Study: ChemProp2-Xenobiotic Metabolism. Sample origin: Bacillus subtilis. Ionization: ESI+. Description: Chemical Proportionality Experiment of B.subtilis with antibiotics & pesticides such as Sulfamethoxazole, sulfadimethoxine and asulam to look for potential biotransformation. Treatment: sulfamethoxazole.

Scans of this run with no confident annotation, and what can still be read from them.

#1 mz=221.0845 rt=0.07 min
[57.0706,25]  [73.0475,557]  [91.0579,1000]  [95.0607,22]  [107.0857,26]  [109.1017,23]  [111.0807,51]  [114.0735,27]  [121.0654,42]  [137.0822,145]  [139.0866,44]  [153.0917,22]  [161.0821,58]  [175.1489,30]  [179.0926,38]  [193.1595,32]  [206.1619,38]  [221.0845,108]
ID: Reads as metal adduct ion. Confidence 0.97.

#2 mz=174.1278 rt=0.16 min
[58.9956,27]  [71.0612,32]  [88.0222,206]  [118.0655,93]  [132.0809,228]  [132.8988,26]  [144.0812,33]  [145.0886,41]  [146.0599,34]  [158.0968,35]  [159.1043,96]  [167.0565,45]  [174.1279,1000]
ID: [M+H]+ of C12H15N; best candidate, uncertain: 2,2,4-Trimethyl-1,2-dihydroquinoline, CC1=CC(C)(C)Nc2ccccc21. Confidence 0.66.
Annotated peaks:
  118.0655: C8H8N+ (C4H8 lost)
  132.0809: C9H10N+ (C3H6 lost)
  144.0812: C10H10N+ (C2H6 lost)
  145.0886: C10H11N+•
  158.0968: C11H12N+ (CH4 lost)
  159.1043: C11H13N+•
  174.1279: C12H16N+ precursor
Ranked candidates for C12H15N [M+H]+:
  2,2,4-Trimethyl-1,2-dihydroquinoline, CC1=CC(C)(C)Nc2ccccc21 (0.66)
  something else (0.34)

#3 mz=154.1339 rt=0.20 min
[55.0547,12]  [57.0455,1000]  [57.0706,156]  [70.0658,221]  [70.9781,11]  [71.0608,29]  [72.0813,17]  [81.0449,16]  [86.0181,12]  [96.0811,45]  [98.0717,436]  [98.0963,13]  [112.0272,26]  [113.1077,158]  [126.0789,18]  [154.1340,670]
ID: Ion C8H16N3+, likely [M+H]+ of C8H15N3; structure open. Confidence 0.89.
Annotated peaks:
  57.0455: C2H5N2+ (C6H11N lost)
  57.0706: C4H9+ (C4H7N3 lost)
  70.0658: C4H8N+ (C4H8N2 lost)
  96.0811: C6H10N+ (C2H6N2 lost)
  98.0717: C4H8N3+ (C4H8 lost)
  113.1077: C6H13N2+ (C2H3N lost)
  154.1340: C8H16N3+ precursor

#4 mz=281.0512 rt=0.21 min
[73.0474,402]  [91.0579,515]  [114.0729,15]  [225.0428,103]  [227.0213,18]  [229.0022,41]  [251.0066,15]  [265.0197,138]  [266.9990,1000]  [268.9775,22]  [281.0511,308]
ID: Reads as siloxane background ion. Confidence 0.95.

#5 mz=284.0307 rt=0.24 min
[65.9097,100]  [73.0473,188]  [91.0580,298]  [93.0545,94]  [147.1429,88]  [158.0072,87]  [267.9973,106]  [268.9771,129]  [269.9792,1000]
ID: Reads as inorganic or metal-containing ion. A better scan would help confirm this. Confidence 0.78.

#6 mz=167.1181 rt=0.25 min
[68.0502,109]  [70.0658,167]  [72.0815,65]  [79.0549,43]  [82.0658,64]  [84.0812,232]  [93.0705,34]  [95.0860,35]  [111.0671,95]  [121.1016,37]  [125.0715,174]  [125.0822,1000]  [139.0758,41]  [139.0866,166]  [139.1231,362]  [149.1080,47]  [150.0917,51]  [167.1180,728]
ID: The ion is C9H15N2O+. Confidence 0.99.
Annotated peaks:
  68.0502: C4H6N+ (C5H9NO lost)
  70.0658: C4H8N+ (C5H7NO lost)
  72.0815: C4H10N+ (C5H5NO lost)
  79.0549: C6H7+ (C3H8N2O lost)
  82.0658: C5H8N+ (C4H7NO lost)
  84.0812: C5H10N+ (C4H5NO lost)
  125.0715: C6H9N2O+ (C3H6 lost)
  139.0866: C7H11N2O+ (C2H4 lost)
  139.1231: C8H15N2+ (CO lost)
  149.1080: C9H13N2+ (H2O lost)
  150.0917: C9H12NO+ (NH3 lost)
  167.1180: C9H15N2O+ precursor

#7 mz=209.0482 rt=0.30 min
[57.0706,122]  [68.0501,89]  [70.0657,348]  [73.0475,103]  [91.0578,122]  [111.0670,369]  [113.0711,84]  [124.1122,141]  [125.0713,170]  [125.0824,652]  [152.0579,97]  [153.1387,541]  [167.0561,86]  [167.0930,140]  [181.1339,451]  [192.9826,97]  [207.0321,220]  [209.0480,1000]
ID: Reads as siloxane background ion. A better scan would help confirm this. Confidence 0.93.

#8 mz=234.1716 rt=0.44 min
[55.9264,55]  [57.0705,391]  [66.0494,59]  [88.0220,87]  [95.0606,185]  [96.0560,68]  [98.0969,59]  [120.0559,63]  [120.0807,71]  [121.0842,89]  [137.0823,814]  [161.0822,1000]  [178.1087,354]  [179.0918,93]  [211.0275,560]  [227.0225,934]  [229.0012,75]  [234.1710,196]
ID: Ion C12H20N5+, likely [M+H]+ of C12H19N5; structure open. Confidence 0.74.
Annotated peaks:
  57.0705: C4H9+
  95.0606: C5H7N2+
  96.0560: C4H6N3+
  98.0969: C6H12N+
  120.0559: C6H6N3+
  120.0807: C8H10N+
  137.0823: C6H9N4+ (C6H11N lost)
  161.0822: C8H9N4+ (C4H11N lost)
  178.1087: C8H12N5+ (C4H8 lost)
  234.1710: C12H20N5+ precursor

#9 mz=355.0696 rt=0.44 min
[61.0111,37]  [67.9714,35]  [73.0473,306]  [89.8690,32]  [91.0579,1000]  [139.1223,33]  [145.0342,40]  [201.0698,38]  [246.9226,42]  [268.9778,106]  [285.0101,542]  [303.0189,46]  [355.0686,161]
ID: Reads as siloxane background ion. Confidence 0.95.

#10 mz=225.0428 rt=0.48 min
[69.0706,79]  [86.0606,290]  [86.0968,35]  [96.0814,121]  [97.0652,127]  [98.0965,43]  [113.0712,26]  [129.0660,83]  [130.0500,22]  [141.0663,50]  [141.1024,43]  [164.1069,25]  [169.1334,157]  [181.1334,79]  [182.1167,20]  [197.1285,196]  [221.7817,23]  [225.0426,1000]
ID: By mass alone: 113.0712 C5H9N2O+, 97.0652 C6H9O+, 86.0606 C4H8NO+. Formula: undetermined. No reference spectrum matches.

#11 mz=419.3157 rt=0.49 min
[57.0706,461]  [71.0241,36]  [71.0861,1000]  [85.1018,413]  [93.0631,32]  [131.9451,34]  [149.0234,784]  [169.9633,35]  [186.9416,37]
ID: Ion C26H43O4+, likely [M+H]+ of C26H42O4; structure open. Class: Benzene and substituted derivatives. Confidence 0.97.
Annotated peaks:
  57.0706: C4H9+
  71.0861: C5H11+
  85.1018: C6H13+
  149.0234: C8H5O3+
Ranked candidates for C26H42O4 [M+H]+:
  Diisononyl phthalate, CC(C)CCCCCCOC(=O)c1ccccc1C(=O)OCCCCCCC(C)C (0.30)
  Bis(3,5,5-trimethylhexyl) phthalate, CC(CCOC(=O)c1ccccc1C(=O)OCCC(C)CC(C)(C)C)CC(C)(C)C (0.05)
  bis(2,4-dimethylheptyl) benzene-1,2-dicarboxylate, CCCC(C)CC(C)COC(=O)c1ccccc1C(=O)OCC(C)CC(C)CCC (0.03)
  something else (0.62)

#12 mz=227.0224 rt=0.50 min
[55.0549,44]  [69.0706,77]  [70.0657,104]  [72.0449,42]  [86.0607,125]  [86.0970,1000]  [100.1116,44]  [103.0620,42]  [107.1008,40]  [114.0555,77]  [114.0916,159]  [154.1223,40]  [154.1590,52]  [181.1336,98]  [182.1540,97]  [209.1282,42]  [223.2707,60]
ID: Formula: undetermined. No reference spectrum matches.

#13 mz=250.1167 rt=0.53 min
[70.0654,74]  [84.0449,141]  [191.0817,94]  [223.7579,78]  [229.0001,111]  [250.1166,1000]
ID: Ion C10H17N3NaO3+, likely [M+Na]+ of C10H17N3O3; structure open. Class: Carboxylic acids and derivatives. This ion alone may not settle the call. Confidence 0.84.
Annotated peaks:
  70.0654: C4H8N+
  84.0449: C4H6NO+
  191.0817: C10H11N2O2+ (H6NNaO lost)
  250.1166: C10H17N3NaO3+ precursor

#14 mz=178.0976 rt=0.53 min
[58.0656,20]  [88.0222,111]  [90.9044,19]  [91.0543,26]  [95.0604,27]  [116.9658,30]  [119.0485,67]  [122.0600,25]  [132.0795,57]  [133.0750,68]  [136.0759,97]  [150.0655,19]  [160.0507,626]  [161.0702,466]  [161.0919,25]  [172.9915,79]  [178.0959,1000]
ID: Mass differences fit NH3 to 161.0702. By mass alone: 136.0759 C8H10NO+. Formula: undetermined. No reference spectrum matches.

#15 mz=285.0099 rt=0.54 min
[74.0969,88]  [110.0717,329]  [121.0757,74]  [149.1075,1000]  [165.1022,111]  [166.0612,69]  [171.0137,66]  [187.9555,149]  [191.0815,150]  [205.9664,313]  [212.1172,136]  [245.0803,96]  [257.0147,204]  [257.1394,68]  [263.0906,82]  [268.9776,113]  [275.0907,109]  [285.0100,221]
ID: Reads as inorganic or metal-containing ion. A better scan would help confirm this. Confidence 0.78.

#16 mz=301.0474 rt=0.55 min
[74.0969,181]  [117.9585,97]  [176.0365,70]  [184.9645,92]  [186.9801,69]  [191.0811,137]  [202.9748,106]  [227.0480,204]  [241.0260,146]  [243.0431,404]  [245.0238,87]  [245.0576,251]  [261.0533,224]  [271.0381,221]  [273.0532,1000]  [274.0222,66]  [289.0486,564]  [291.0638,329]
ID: Likely iron adduct ion: FeC10H17N2O5+. Confidence 0.87.

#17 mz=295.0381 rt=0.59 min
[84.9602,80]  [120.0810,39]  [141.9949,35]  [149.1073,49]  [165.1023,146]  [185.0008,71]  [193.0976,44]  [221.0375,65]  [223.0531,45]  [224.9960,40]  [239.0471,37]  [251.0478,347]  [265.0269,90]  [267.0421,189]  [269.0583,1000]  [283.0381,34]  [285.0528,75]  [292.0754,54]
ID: Likely iron adduct ion: FeC11H15N2O4+. A better scan would help confirm this. Confidence 0.76.

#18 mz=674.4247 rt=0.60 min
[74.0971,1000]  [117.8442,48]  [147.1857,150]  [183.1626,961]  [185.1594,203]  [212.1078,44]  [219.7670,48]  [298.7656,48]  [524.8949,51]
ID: By mass alone: 74.0971 C4H12N+. Ranked ion formulas (unconfirmed): C31H65NO12P+ (56% of fragment height). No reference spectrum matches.

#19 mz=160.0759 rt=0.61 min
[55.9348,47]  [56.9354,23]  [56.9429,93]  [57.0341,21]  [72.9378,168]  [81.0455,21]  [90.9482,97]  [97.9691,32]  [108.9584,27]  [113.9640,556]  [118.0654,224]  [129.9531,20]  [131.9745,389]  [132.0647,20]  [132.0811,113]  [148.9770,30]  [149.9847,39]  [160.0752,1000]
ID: The ion is C10H10NO+. A better scan would help confirm this.

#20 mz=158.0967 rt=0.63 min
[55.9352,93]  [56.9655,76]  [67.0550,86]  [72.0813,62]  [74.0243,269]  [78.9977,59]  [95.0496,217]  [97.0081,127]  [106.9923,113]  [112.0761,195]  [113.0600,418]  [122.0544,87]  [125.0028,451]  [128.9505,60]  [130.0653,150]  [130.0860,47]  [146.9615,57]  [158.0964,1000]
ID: Mass differences fit C2H4 to 130.0653. By mass alone: 130.0653 C9H8N+. Formula: undetermined. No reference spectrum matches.

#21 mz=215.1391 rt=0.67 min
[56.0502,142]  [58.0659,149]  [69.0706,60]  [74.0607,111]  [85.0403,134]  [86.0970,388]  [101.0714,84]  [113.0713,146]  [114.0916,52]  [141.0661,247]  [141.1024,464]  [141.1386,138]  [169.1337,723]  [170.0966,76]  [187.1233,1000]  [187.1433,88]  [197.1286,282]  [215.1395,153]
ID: Ion C10H19N2O3+, likely [M+H]+ of C10H18N2O3; structure open. Confidence 0.97.
Annotated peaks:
  56.0502: C3H6N+
  58.0659: C3H8N+
  69.0706: C5H9+
  74.0607: C3H8NO+
  85.0403: C3H5N2O+
  86.0970: C5H12N+
  101.0714: C4H9N2O+
  113.0713: C5H9N2O+
  114.0916: C6H12NO+
  141.0661: C6H9N2O2+ (C4H10O lost)
  141.1024: C7H13N2O+ (C3H6O2 lost)
  141.1386: C8H17N2+ (C2H2O3 lost)
  169.1337: C9H17N2O+ (CH2O2 lost)
  197.1286: C10H17N2O2+ (H2O lost)
  215.1395: C10H19N2O3+ precursor
Ranked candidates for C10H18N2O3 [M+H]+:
  CC(C)CC1NC(=O)C(C(C)O)NC1=O (0.16)
  3-butan-2-yl-6-(1-hydroxyethyl)piperazine-2,5-dione, CCC(C)C1NC(=O)C(C(C)O)NC1=O (in silico) (0.10)
  something else (0.74)

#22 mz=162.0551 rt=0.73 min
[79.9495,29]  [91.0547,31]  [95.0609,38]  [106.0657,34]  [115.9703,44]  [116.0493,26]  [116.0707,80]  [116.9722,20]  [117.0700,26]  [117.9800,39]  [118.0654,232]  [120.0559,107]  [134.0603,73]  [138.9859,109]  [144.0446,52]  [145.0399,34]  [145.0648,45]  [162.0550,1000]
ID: Ion C9H8NO2+, likely [M+H]+ of C9H7NO2; structure open.

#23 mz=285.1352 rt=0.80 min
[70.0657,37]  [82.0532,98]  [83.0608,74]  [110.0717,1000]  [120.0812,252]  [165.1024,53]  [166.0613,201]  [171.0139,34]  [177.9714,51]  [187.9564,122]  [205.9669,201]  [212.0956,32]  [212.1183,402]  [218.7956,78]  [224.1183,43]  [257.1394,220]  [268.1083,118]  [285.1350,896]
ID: [M+H]+ of C15H16N4O2; a weak lead is CYCLO(-HIS-PHE), O=C1NC(Cc2cnc[nH]2)C(=O)NC1Cc1ccccc1 or something close to it. Class: Carboxylic acids and derivatives. Confidence 0.70.
Annotated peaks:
  83.0608: C4H7N2+
  110.0717: C5H8N3+
  120.0812: C8H10N+
  165.1024: C9H13N2O+
  166.0613: C7H8N3O2+
  212.1183: C13H14N3+ (C2H3NO2 lost)
  224.1183: C14H14N3+ (CH3NO2 lost)
  257.1394: C14H17N4O+ (CO lost)
  268.1083: C15H14N3O2+ (NH3 lost)
  285.1350: C15H17N4O2+ precursor
Ranked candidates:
  CYCLO(-HIS-PHE), O=C1NC(Cc2cnc[nH]2)C(=O)NC1Cc1ccccc1 as [M+H]+ (0.70)
  Phe-his, NC(Cc1ccccc1)C(=O)NC(Cc1cnc[nH]1)C(=O)O as [M+H-H2O]+ (0.09)
  something else (0.21)

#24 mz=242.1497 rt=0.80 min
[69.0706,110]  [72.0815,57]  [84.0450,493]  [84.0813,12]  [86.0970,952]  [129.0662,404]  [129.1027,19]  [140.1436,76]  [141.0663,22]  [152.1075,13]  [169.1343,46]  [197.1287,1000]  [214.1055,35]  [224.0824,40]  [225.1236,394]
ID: [M+H]+ of C11H19N3O3; a weak lead is CC(C)CC1NC(=O)C(CCC(N)=O)NC1=O or something close to it. Class: Carboxylic acids and derivatives. Confidence 0.63.
Annotated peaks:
  69.0706: C5H9+
  72.0815: C4H10N+
  84.0450: C4H6NO+
  86.0970: C5H12N+
  129.0662: C5H9N2O2+
  140.1436: C9H18N+
  169.1343: C9H17N2O+ (C2H3NO2 lost)
  197.1287: C10H17N2O2+ (CH3NO lost)
  225.1236: C11H17N2O3+ (NH3 lost)
Ranked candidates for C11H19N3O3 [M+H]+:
  CC(C)CC1NC(=O)C(CCC(N)=O)NC1=O (0.63)
  3-(5-butan-2-yl-3,6-dioxopiperazin-2-yl)propanamide, CCC(C)C1NC(=O)C(CCC(N)=O)NC1=O (in silico) (0.03)
  something else (0.34)

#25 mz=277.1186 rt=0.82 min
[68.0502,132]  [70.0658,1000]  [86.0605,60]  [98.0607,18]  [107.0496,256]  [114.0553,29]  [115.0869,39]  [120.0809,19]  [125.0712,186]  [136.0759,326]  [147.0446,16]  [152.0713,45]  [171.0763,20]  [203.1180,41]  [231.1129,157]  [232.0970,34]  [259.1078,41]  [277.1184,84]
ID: Ion C14H17N2O4+, likely [M+H]+ of C14H16N2O4; structure open. Class: Carboxylic acids and derivatives. Confidence 0.85.
Annotated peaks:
  68.0502: C4H6N+
  70.0658: C4H8N+
  86.0605: C4H8NO+
  107.0496: C7H7O+
  125.0712: C6H9N2O+
  136.0759: C8H10NO+
  152.0713: C8H10NO2+
  203.1180: C12H15N2O+ (C2H2O3 lost)
  231.1129: C13H15N2O2+ (CH2O2 lost)
  259.1078: C14H15N2O3+ (H2O lost)
  277.1184: C14H17N2O4+ precursor
